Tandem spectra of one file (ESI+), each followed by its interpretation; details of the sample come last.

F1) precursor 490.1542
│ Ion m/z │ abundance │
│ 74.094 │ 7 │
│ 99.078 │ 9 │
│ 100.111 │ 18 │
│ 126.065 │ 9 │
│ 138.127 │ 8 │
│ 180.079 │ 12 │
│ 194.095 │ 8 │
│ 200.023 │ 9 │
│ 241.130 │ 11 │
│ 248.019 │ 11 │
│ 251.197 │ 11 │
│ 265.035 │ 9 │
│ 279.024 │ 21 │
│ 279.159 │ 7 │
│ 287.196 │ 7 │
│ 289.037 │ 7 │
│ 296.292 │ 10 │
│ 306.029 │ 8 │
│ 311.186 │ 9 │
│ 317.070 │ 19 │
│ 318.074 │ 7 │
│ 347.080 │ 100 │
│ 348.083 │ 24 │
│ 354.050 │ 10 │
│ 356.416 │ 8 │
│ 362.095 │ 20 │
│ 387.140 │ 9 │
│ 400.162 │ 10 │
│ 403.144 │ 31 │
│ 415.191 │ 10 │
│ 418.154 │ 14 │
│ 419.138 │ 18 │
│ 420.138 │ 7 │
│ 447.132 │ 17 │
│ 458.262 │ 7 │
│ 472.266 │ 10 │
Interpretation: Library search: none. No formula scored well. Fragments with one fitting formula: 100.111 C6H14N+.

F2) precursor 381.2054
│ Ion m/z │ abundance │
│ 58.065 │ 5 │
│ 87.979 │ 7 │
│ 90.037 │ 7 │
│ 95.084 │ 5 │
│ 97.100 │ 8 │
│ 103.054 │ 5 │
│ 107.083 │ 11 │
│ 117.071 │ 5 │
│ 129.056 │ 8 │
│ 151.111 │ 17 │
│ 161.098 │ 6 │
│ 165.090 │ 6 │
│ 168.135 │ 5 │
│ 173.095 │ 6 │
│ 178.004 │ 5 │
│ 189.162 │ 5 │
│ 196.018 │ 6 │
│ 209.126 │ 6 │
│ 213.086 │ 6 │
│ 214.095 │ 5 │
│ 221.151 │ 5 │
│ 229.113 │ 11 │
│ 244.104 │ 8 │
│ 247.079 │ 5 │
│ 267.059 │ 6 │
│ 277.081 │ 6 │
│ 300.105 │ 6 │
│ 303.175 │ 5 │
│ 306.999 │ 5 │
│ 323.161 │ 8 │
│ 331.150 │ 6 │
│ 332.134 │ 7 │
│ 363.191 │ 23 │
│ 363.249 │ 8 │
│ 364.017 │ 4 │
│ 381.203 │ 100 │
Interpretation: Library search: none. No formula scored well. Fragments with one fitting formula: 103.054 C8H7+, 97.100 C7H13+, 58.065 C3H8N+.

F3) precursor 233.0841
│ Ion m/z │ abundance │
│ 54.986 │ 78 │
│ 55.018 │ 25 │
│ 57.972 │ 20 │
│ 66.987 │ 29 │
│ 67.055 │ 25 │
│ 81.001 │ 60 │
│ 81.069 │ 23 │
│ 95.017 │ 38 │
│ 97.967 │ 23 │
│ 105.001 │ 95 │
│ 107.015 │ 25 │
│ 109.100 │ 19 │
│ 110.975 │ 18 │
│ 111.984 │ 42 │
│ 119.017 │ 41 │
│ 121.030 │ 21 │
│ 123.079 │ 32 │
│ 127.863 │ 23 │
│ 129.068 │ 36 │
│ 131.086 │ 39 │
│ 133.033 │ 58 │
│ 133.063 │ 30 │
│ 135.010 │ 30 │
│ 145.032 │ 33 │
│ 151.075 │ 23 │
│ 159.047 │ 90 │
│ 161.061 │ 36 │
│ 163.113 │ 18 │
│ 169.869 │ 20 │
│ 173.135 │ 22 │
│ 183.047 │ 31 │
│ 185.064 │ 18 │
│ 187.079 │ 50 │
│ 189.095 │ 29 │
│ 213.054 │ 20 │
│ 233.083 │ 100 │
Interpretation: Best ion formula, uncertain: C10H17O4S+.
Peaks:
- 233.083 C10H17O4S+ precursor
- 189.095 C9H17O2S+ (loss of CO2)
- 187.079 C9H15O2S+ (loss of CH2O2)
- 183.047 C9H11O2S+ (loss of CH6O2)
- 159.047 C7H11O2S+ (loss of C3H6O2)
- 151.075 C9H11O2+ (loss of CH6O2S)
- 145.032 C6H9O2S+ (loss of C4H8O2)
- 135.010 C4H7O3S+ (loss of C6H10O)
- 133.063 C9H9O+
- 133.033 C5H9O2S+
- 131.086 C10H11+
- 110.975 CH3O4S+
- 109.100 C8H13+
- 107.015 C3H7O2S+
- 105.001 C3H5O2S+
- 95.017 C2H7O2S+
- 81.069 C6H9+
- 81.001 CH5O2S+
- 67.055 C5H7+
- 55.018 C3H3O+

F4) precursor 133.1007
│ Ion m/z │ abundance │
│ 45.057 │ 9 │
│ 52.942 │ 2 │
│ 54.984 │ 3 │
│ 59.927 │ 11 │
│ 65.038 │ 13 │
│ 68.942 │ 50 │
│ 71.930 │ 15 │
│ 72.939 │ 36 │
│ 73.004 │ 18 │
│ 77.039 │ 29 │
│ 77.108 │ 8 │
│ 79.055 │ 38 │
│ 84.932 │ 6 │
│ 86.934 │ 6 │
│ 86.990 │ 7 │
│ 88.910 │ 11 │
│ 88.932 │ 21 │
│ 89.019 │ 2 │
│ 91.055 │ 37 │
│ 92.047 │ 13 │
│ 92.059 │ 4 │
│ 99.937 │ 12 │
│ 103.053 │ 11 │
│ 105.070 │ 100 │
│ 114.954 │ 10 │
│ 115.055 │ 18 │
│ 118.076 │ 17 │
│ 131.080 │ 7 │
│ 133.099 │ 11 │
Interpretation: The ion is C10H13+.

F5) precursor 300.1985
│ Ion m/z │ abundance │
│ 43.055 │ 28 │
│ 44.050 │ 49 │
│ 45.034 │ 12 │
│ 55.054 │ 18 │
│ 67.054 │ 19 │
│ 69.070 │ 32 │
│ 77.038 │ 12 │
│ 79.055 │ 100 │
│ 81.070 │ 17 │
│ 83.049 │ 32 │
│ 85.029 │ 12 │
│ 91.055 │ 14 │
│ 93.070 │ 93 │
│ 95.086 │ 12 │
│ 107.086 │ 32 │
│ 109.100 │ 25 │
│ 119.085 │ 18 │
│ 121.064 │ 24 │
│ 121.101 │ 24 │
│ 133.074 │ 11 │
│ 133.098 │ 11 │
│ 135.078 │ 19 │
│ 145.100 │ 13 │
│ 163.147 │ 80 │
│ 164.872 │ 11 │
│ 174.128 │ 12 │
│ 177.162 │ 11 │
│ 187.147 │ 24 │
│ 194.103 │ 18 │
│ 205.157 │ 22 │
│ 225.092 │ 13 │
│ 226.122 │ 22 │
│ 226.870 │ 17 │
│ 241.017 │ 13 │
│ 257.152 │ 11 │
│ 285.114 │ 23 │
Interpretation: Best ion formula, uncertain: C12H30NO7+. The call may need more than this one scan.
Peaks:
- 145.100 C11H13+
- 121.101 C9H13+
- 121.064 C8H9O+
- 119.085 C9H11+
- 109.100 C8H13+
- 107.086 C8H11+
- 95.086 C7H11+
- 93.070 C7H9+
- 91.055 C7H7+
- 85.029 C4H5O2+
- 83.049 C5H7O+
- 81.070 C6H9+
- 79.055 C6H7+
- 77.038 C6H5+
- 69.070 C5H9+
- 67.054 C5H7+
- 55.054 C4H7+
- 45.034 C2H5O+
- 43.055 C3H7+

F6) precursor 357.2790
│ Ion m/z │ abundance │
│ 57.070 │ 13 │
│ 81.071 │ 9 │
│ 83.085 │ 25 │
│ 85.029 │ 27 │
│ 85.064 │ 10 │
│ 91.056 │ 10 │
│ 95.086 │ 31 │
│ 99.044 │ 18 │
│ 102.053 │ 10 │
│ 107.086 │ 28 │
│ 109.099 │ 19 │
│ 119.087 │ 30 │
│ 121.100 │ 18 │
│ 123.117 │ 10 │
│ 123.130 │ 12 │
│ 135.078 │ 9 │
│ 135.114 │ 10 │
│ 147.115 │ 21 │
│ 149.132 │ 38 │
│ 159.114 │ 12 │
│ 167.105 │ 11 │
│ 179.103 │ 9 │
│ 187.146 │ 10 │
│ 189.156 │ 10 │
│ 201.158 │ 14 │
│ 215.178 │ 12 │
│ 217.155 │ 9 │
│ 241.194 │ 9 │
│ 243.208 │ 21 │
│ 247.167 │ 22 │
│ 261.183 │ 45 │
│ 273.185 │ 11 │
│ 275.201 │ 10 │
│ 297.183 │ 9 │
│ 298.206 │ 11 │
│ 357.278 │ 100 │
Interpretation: C24H37O2+; most likely C24H40O4 as [M+H-2H2O]+. No structure assigned.
Peaks:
- 357.278 C24H37O2+ precursor
- 275.201 C18H27O2+ (loss of C6H10)
- 273.185 C18H25O2+ (loss of C6H12)
- 261.183 C17H25O2+ (loss of C7H12)
- 247.167 C16H23O2+
- 243.208 C18H27+
- 241.194 C18H25+
- 215.178 C16H23+
- 149.132 C11H17+
- 123.117 C9H15+
- 121.100 C9H13+
- 107.086 C8H11+
- 99.044 C5H7O2+
- 95.086 C7H11+
- 85.064 C5H9O+
- 85.029 C4H5O2+
- 83.085 C6H11+
- 81.071 C6H9+
- 57.070 C4H9+
Possible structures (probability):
- 16% Deoxycholic acid, CC(CCC(=O)O)C1CCC2C3CCC4CC(O)CCC4(C)C3CC(O)C12C as [M+H-2H2O]+
- 6% Isodeoxycholic acid, CC(CCC(=O)O)C1CCC2C3C(O)CC4CCCCC4(C)C3CC(O)C12C as [M+H-2H2O]+
- 5% CC(CCC(=O)O)C1CCC2C1C(C)CC1C2C(O)CC2CC(O)CCC21C as [M+H-2H2O]+
- 3% CC(CCC(=O)O)C1CCC2=C3CCC4CCCCC4(C)C3CC(O)C21C as [M+H-H2O]+ (in silico)
- 70% other

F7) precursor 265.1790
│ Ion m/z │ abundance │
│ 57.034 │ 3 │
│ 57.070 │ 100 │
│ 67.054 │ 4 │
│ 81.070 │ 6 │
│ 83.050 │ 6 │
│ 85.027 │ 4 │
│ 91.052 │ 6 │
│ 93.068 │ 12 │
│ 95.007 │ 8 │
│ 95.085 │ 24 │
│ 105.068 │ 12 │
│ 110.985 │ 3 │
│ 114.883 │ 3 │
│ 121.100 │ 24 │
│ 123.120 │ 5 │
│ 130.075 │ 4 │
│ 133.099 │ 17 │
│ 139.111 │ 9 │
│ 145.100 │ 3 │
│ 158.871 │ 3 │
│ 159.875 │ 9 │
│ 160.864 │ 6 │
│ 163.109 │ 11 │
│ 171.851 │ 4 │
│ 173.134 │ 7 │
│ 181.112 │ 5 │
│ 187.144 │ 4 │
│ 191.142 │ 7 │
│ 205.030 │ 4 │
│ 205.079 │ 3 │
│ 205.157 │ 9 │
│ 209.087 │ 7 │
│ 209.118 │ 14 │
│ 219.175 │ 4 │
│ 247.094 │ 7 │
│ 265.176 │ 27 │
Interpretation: C16H25O3+; most likely C16H24O3 as [M+H]+. No structure assigned.
Peaks:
- 265.176 C16H25O3+ precursor
- 209.118 C12H17O3+ (loss of C4H8)
- 205.157 C14H21O+ (loss of C2H4O2)
- 191.142 C13H19O+ (loss of C3H6O2)
- 139.111 C9H15O+
- 121.100 C9H13+
- 95.085 C7H11+
- 93.068 C7H9+
- 83.050 C5H7O+
- 81.070 C6H9+
- 67.054 C5H7+
- 57.070 C4H9+

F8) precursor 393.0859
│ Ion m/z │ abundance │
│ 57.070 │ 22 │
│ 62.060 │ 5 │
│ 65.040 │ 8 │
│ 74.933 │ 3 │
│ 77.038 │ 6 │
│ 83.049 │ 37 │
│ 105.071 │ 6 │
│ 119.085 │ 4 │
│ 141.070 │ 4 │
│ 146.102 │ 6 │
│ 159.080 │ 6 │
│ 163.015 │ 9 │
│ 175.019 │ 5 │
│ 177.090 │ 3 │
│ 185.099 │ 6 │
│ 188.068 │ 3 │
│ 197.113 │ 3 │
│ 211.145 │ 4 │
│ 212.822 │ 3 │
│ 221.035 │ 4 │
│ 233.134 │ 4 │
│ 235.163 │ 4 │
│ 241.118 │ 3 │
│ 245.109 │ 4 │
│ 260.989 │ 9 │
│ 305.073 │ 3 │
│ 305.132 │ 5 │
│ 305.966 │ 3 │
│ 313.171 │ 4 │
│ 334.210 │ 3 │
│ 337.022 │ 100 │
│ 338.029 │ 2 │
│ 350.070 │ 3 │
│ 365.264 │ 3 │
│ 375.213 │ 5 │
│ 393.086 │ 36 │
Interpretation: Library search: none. No formula scored well. Losses from the precursor: C4H8 to 337.022. Fragments with one fitting formula: 57.070 C4H9+.

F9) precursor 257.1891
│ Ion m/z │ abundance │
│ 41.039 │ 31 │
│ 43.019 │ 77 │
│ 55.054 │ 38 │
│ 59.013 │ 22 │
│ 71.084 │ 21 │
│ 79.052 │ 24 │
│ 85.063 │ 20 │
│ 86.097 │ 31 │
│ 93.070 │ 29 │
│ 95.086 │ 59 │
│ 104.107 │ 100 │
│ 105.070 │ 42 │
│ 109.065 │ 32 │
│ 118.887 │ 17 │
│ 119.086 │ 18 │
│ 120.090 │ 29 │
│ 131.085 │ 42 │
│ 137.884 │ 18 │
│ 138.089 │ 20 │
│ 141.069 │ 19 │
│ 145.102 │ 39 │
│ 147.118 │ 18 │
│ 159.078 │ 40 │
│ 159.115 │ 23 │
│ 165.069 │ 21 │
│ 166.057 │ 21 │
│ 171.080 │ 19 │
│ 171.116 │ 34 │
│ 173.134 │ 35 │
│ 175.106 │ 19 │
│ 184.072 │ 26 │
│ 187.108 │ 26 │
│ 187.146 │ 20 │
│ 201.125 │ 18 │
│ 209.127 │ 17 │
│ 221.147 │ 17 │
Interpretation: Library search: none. No formula scored well. Losses from the precursor: C4H8 to 201.125. Fragments with one fitting formula: 145.102 C11H13+, 131.085 C10H11+, 119.086 C9H11+, 109.065 C7H9O+, 105.070 C8H9+, 95.086 C7H11+, 93.070 C7H9+, 55.054 C4H7+, 43.019 C2H3O+, 41.039 C3H5+.

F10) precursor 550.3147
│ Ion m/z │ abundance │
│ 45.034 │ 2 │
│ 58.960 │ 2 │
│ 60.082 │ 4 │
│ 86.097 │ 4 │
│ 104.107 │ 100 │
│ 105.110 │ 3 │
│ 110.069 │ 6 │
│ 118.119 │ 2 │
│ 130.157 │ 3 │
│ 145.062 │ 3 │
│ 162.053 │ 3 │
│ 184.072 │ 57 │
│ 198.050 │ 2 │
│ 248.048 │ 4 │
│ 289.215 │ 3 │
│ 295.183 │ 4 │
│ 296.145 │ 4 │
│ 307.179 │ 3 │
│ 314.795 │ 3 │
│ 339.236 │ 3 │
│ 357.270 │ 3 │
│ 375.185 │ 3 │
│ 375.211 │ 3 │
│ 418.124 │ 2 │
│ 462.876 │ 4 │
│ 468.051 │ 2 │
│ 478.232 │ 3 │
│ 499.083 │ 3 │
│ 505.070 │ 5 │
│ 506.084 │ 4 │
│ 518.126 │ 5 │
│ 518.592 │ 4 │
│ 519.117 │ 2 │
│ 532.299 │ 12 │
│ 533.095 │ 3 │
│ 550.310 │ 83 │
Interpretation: Best ion formula, uncertain: C26H49NO9P+. Class: Glycerophospholipids.
Peaks:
- 550.310 C26H49NO9P+ precursor
- 532.299 C26H47NO8P+ (loss of H2O)
- 296.145 C22H18N+
- 184.072 C5H15NO4P+
- 104.107 C5H14NO+
- 86.097 C5H12N+

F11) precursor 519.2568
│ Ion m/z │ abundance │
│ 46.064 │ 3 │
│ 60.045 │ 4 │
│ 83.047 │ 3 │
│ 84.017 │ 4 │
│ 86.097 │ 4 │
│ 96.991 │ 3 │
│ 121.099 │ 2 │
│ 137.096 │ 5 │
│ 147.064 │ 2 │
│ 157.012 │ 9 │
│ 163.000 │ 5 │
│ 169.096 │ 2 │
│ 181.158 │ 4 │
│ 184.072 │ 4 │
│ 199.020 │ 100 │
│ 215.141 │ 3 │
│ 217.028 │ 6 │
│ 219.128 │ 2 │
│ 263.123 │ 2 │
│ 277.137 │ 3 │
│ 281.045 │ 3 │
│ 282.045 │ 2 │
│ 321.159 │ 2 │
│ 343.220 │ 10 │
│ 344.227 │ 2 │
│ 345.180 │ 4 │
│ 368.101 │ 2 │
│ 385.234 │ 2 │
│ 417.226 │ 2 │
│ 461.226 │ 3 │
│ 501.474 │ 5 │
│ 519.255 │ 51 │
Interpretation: Best ion formula, uncertain: C26H40NaO9+.
Peaks:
- 519.255 C26H40NaO9+ precursor
- 199.020 C6H8NaO6+
- 163.000 C6H4NaO4+
- 157.012 C6H5O5+
- 137.096 C9H13O+

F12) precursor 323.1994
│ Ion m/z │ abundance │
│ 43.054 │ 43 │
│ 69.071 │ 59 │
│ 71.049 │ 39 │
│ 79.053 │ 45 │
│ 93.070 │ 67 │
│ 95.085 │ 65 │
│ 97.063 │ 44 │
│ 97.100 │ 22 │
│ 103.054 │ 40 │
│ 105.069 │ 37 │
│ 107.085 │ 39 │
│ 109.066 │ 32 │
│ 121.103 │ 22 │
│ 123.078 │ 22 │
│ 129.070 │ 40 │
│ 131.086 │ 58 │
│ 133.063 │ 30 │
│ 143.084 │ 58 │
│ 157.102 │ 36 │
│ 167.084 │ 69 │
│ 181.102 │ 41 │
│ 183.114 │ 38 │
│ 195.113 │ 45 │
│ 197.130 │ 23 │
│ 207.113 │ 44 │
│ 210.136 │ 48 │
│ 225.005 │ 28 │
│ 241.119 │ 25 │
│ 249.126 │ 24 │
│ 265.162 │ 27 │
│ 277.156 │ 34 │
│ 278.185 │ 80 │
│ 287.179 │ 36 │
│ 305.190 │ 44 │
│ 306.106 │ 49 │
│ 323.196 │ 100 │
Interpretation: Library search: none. No formula scored well. Losses from the precursor: H2O to 305.190, 2 H2O to 287.179, C2H6O to 277.156. Fragments with one fitting formula: 131.086 C10H11+, 129.070 C10H9+, 107.085 C8H11+, 103.054 C8H7+, 97.100 C7H13+, 95.085 C7H11+, 93.070 C7H9+, 69.071 C5H9+, 43.054 C3H7+.

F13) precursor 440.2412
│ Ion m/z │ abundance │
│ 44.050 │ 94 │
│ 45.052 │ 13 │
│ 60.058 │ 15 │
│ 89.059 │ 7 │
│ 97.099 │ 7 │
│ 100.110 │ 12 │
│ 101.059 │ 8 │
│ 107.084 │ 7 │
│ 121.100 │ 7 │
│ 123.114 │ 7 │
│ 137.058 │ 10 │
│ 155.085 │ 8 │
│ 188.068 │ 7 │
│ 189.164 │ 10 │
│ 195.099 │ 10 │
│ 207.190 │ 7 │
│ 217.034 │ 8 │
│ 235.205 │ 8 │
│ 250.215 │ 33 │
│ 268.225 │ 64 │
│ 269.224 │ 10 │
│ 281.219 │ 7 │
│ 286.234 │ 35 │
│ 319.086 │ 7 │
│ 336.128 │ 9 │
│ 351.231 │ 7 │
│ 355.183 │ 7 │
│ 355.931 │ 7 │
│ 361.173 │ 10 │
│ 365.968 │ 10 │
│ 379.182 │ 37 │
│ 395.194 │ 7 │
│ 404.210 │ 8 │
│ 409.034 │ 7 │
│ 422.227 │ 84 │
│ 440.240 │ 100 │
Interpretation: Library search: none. No formula scored well. Fragments with one fitting formula: 89.059 C4H9O2+, 44.050 C2H6N+.

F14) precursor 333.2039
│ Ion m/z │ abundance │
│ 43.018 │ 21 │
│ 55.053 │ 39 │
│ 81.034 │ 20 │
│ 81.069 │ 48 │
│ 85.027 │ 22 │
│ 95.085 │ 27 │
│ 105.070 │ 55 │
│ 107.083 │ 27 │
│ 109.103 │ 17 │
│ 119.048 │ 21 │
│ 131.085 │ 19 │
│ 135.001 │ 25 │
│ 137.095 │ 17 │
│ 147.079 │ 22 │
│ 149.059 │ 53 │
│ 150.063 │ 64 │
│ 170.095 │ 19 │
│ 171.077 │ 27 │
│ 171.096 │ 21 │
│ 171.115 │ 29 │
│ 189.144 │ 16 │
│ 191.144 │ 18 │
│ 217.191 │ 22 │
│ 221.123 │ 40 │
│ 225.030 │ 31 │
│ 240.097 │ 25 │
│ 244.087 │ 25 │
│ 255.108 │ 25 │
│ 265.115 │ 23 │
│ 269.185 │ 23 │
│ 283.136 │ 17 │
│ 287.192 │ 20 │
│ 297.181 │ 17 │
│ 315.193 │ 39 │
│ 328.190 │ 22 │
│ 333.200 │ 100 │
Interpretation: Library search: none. No formula scored well. Losses from the precursor: H2O to 315.193, 2 H2O to 297.181. Fragments with one fitting formula: 131.085 C10H11+, 105.070 C8H9+, 55.053 C4H7+, 43.018 C2H3O+.

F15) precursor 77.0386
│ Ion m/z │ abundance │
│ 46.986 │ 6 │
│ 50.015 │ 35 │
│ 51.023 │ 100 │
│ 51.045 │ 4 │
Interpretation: Best ion formula, uncertain: C6H5+. This scan alone may not settle the call.
Peaks:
- 51.023 C4H3+ (loss of C2H2)

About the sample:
Species: Homo sapiens
Mass spectrometer: 6545 Q-TOF LC/MS
Title: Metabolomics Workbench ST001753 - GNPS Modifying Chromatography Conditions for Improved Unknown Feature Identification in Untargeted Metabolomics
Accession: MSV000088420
